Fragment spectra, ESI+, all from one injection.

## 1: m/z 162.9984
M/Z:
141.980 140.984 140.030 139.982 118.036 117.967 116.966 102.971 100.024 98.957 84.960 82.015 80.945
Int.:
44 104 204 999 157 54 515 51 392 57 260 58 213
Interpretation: Likely inorganic or metal-containing ion. Estimated probability 0.80. Eluted at 3.4 min.

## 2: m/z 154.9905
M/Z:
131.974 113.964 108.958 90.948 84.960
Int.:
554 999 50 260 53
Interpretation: Likely inorganic or metal-containing ion. Estimated probability 0.80. Eluted at 3.4 min.

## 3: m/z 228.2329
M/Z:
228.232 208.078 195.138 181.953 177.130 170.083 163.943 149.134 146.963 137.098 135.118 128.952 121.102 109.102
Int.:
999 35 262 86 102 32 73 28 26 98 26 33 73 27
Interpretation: Tentative composition C14H30NO+. A better scan would help confirm this. Eluted at 3.4 min.

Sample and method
Organism: Zea mays with Bacillus subtilis
Acquired on: Q-Exactive
Preparation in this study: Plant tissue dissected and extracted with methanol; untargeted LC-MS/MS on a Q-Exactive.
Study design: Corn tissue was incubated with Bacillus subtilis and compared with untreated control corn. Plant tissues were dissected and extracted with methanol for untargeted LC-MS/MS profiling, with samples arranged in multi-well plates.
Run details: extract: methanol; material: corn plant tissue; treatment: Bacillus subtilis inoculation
Dataset: Corn-Bacillus Interaction V
Keywords: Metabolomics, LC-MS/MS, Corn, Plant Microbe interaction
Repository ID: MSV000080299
